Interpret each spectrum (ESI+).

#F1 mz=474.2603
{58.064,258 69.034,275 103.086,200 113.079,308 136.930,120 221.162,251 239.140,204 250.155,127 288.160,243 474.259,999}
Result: By mass alone: 103.086 C4H11N2O+, 69.034 C4H5O+, 58.064 C3H8N+. RT = 8.2 min

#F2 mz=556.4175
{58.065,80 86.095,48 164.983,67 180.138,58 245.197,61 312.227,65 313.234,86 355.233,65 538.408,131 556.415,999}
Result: Neutral losses: H2O to 538.408. By mass alone: 58.065 C3H8N+. RT = 8.3 min

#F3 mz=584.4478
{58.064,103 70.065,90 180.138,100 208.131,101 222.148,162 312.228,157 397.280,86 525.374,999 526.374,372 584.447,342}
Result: Neutral losses: C3H9N to 525.374. By mass alone: 70.065 C4H8N+, 58.064 C3H8N+. RT = 8.3 min

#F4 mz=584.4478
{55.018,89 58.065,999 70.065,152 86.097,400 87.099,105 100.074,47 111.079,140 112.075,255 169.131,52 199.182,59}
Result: By mass alone: 86.097 C5H12N+, 70.065 C4H8N+, 58.065 C3H8N+, 55.018 C3H3O+. RT = 8.3 min

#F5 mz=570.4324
{58.065,999 [C3H8N+] 86.096,149 [C5H12N+] 112.074,157 157.132,50 175.165,55 199.179,83 227.175,206 [C12H23N2O2+] 228.175,61 [C16H22N+] 312.228,228 [C16H30N3O3+] 570.432,77 [precursor]}
Result: Ion formula probably C28H56N7O5+. RT = 8.3 min

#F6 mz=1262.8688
{84.080,8 [C5H10N+] 145.898,15 223.179,11 631.403,18 762.490,11 876.582,16 1005.622,10 [C50H85N8O13+] 1132.336,9 1174.790,22 1262.865,999 [precursor]}
Result: Ion formula C64H116N11O14+; adduct and structure open. A better scan would help confirm this. RT = 8.3 min

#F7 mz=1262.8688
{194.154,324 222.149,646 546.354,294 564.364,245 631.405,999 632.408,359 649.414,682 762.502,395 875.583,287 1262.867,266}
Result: Ion formula C64H116N11O14+; adduct and structure open. Much of the strong signal is not assigned to this ion. RT = 8.3 min

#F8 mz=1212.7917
{576.303,17 1068.685,11 1068.725,11 1140.724,13 [C57H99N9NaO13+ (C3H8N2 lost)] 1141.746,5 1157.220,20 1212.792,999 [precursor]}
Result: Ion formula probably C60H107N11NaO13+. RT = 8.3 min

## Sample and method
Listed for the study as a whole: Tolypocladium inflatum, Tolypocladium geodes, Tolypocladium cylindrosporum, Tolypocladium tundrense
Acquired on: 6545 Q-TOF LC/MS
Preparation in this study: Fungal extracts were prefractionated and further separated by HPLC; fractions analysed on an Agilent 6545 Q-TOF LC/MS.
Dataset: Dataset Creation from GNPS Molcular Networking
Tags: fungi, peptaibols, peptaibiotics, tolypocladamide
